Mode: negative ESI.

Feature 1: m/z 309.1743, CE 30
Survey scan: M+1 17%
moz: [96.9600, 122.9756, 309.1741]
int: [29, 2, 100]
label: ["HO4S-", "C2H3O4S-", "C14H29O5S- precursor"]
Call: [M-H]- of C14H30O5S; probably C12-ae1s (tentative), CCCCCCCCCCCCOCCOS(=O)(=O)O or a near isomer. Likely class: Organic sulfuric acids and derivatives. (p = 0.81). RT = 841 s.
Chance of each structure for C14H30O5S [M-H]-: C12-ae1s (tentative), CCCCCCCCCCCCOCCOS(=O)(=O)O, p=0.81 | something else, p=0.19

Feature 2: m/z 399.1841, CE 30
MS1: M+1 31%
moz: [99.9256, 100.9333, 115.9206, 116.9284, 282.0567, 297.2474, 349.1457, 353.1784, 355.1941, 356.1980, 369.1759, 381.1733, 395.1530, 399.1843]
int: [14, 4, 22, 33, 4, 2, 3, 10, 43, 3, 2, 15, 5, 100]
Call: Losses from the precursor: H2O to 381.1733, CO2 to 355.1941, CH2O2 to 353.1784. RT = 837 s

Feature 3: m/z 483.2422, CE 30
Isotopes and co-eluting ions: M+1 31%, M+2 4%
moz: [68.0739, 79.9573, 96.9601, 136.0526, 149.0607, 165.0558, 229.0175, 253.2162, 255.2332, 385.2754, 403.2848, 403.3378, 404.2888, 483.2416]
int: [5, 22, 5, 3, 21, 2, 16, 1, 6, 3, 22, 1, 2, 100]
label: [null, null, "HO4S-", "C8H8O2-•", "C9H9O2-", "C9H9O3-", "C9H9O5S-", null, "C16H31O2-", "C25H37O3- (loss of H2O4S)", "C25H39O4- (loss of SO3)", null, null, "C25H39O7S- precursor"]
Call: C25H39O7S-; most likely C25H40O7S as [M-H]-. No structure assigned. (p = 0.89). RT = 836 s.
Chance of each structure for C25H40O7S [M-H]-: Cc1c(OS(=O)(=O)O)cc2c(c1C)OC(C)(CCCC(C)CCCC(C)CCC(=O)O)CC2 (in silico), p=0.13 | something else, p=0.87

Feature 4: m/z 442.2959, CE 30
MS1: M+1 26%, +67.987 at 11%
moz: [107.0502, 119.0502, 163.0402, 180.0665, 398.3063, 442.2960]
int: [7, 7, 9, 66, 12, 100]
label: ["C7H7O-", "C8H7O-", "C9H7O3-", "C9H10NO3-", "C26H40NO2- (loss of CO2)", "C27H40NO4- precursor"]
Call: A weak lead: FA 18:2 amide of tyrosine, C27H41NO4, [M-H]-. (p = 0.70). RT = 833 s

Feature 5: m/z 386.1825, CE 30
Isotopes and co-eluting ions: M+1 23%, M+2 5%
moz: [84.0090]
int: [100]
label: ["C3H2NO2-"]
Call: Best ion formula, uncertain: C18H28NO8-. (p = 0.54). RT = 831 s

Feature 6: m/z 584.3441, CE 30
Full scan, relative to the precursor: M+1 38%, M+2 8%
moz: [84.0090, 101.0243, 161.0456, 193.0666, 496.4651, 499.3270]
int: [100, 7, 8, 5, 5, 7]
label: ["C3H2NO2-", "C4H5O3-", "C6H9O5-", "C14H9O-", null, "C27H47O8- (loss of C3H3NO2)"]
Call: Best ion formula, uncertain: C30H50NO10-. (p = 0.71). RT = 835 s

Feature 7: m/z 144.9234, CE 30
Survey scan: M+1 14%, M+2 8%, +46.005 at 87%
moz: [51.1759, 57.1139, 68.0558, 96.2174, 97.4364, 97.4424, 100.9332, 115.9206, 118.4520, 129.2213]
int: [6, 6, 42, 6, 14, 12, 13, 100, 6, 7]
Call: Reads as iron adduct ion (FeC2HO4-). This scan alone may not settle the call. (p = 0.94). RT = 833 s

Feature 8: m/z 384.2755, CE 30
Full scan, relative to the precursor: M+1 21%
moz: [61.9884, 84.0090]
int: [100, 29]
label: [null, "C3H2NO2-"]
Call: Best ion formula, uncertain: C21H38NO5-. (p = 0.89). RT = 837 s

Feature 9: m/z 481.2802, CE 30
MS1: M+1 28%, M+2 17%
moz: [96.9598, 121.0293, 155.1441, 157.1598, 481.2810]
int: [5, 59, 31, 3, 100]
label: [null, "C7H5O2-", "C10H19O-", "C10H21O-", "C26H41O8- precursor"]
Call: Best ion formula, uncertain: C26H41O8-. (p = 0.52). RT = 839 s.
Chance of each structure for C26H42O8 [M-H]-: CCCCCCCCCCOCCOCCOCCOCCOC(=O)c1ccccc1C(=O)O, p=0.49 | something else, p=0.51

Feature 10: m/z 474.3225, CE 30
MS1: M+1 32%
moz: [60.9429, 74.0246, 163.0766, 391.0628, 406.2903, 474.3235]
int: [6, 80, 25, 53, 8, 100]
label: [null, "C2H4NO2-", "C10H11O2-", null, null, "C28H44NO5- precursor"]
Call: Best ion formula, uncertain: C28H44NO5-. (p = 0.81). RT = 831 s

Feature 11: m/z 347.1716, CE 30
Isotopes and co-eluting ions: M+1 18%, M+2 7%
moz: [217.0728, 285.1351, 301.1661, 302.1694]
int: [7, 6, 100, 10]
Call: Tentative formulas, best first: C17H31O3S2- 0.13; C17H23N4O4- 0.08. Losses from the precursor: CH2O2 to 301.1661. RT = 830 s

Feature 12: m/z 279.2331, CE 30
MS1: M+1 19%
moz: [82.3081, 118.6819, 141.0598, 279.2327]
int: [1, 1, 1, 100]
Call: Best ion formula, uncertain: C18H31O2-. This scan alone may not settle the call. RT = 827 s

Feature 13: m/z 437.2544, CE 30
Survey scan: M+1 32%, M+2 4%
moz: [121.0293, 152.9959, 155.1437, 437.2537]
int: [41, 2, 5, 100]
label: ["C7H5O2-", null, "C10H19O-", "C24H37O7- precursor"]
Call: Best ion formula, uncertain: C24H37O7-. (p = 0.52). RT = 842 s.
Chance of each structure for C24H38O7 [M-H]-: 2-[2-[2-(2-decoxyethoxy)ethoxy]ethoxycarbonyl]benzoic acid, CCCCCCCCCCOCCOCCOCCOC(=O)c1ccccc1C(=O)O, p=0.12 | CCCCCCCCCCOCCOCCOCCOC(=O)c1ccc(C(=O)O)cc1 (in silico), p=0.05 | something else, p=0.83

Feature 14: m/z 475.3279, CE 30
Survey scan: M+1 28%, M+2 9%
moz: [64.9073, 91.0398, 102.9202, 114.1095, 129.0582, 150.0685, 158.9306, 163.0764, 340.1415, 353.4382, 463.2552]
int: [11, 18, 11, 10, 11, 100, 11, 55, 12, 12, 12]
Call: Tentative formulas, best first: C25H47O8- 0.69. If C25H47O8-: fragments: 163.0764 C10H11O2-, 91.0398 C3H7O3-. RT = 823 s

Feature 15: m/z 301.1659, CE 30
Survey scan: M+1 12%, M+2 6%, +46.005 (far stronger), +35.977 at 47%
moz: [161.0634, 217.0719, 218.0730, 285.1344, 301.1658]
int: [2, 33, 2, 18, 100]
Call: Tentative formulas, best first: C15H25O6- 0.90. The first would be C15H26O6 as [M-H]-. If C15H25O6-: peaks explained: 285.1344 C14H21O6-, 217.0719 C9H13O6-. RT = 832 s

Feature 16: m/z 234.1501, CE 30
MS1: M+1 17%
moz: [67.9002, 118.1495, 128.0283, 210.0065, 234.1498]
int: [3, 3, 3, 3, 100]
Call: Best ion formula, uncertain: C14H20NO2-. RT = 819 s

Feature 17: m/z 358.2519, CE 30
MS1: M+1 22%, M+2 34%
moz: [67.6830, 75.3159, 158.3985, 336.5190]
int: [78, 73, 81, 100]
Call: Best ion formula, uncertain: C20H37ClNO2-. Another ion of the same compound would help confirm this. Some main peaks are unassigned, so the spectrum may be mixed. RT = 842 s

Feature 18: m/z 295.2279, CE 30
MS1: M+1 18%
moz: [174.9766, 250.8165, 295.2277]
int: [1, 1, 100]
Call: Composition C18H31O3-; not identified further. This scan alone may not settle the call. RT = 826 s

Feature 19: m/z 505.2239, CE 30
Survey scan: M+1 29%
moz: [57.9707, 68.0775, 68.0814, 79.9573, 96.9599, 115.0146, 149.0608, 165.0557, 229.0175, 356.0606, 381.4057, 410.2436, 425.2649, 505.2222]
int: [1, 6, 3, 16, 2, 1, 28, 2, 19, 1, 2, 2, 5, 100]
label: [null, null, null, null, "HO4S-", null, "C9H9O2-", "C9H9O3-", "C9H9O5S-", null, null, null, null, "C25H38NaO7S- precursor"]
Call: C25H38NaO7S-; most likely C25H40O7S as [M+Na-2H]-. No structure assigned. Another ion of the same compound would help confirm this. (p = 0.82). RT = 838 s

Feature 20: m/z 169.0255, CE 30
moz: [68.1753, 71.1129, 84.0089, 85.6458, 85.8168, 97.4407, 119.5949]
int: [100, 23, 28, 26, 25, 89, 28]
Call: Composition C6H5N2O4-; not identified further. This scan alone may not settle the call. Some main peaks are unassigned, so the spectrum may be mixed. RT = 837 s

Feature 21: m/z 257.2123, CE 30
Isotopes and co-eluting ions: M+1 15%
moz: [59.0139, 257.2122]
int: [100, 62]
label: ["C2H3O2-", "C15H29O3- precursor"]
Call: C15H29O3-; most likely C15H30O3 as [M-H]-. No structure assigned. (p = 0.89). RT = 830 s.
Chance of each structure for C15H30O3 [M-H]-: Pentadecanoic acid, 3-hydroxy-, (S)-, CCCCCCCCCCCCC(O)CC(=O)O, p=0.41 | 3-hydroxy-3,7,11-trimethyldodecanoic acid, CC(C)CCCC(C)CCCC(C)(O)CC(=O)O, p=0.18 | something else, p=0.41

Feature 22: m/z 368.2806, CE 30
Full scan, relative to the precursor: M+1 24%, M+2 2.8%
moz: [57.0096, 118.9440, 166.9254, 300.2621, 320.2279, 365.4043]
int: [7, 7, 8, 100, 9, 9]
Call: Best ion formula, uncertain: C21H38NO4-. Some main peaks are unassigned, so the spectrum may be mixed. RT = 841 s

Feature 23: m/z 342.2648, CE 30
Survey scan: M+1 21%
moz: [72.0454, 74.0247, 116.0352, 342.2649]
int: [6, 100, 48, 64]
label: ["C3H6NO-", "C2H4NO2-", "C4H6NO3-", "C19H36NO4- precursor"]
Call: C19H36NO4-; most likely C19H37NO4 as [M-H]-. No structure assigned. Likely class: Carboxylic acids and derivatives. (p = 1.00). RT = 830 s

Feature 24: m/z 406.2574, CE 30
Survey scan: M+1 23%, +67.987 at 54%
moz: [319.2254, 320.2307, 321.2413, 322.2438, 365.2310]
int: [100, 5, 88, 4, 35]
label: ["C18H32NaO3- (loss of C3H5NO2)", null, "C18H34NaO3- (loss of C3H3NO2)", null, "C19H34NaO5- (loss of C2H3N)"]
Call: Best ion formula, uncertain: C21H37NNaO5-. Another ion of the same compound would help confirm this. (p = 0.87). RT = 837 s

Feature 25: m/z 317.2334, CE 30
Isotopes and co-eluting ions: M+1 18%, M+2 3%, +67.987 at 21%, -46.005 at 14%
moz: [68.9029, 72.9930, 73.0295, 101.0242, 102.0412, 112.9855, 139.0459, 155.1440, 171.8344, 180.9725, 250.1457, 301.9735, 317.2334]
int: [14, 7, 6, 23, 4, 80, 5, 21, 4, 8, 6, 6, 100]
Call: Best ion formula, uncertain: C17H33O5-. Another ion of the same compound would help confirm this. RT = 831 s

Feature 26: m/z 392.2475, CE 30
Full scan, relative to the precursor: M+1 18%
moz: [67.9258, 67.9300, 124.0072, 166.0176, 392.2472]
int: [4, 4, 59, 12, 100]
label: [null, null, "C2H6NO3S-", "C4H8NO4S-", "C19H38NO5S- precursor"]
Call: Best ion formula, uncertain: C19H38NO5S-. (p = 0.53). RT = 838 s

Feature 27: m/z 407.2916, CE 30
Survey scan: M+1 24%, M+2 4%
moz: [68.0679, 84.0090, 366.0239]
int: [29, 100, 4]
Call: Tentative formulas, best first: C23H39N2O4- 0.45. RT = 841 s

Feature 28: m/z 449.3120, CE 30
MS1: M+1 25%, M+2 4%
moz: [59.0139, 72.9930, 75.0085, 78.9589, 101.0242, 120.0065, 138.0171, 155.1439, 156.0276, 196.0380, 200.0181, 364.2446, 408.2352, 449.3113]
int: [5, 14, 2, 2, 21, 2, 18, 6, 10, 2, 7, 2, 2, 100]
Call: Unassigned. RT = 832 s

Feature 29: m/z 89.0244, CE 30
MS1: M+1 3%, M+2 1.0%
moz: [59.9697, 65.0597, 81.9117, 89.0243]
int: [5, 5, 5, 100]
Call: Composition C3H5O3-; not identified further. RT = 820 s

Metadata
Instrument: Thermo Scientific Q Exactive Plus
Accession: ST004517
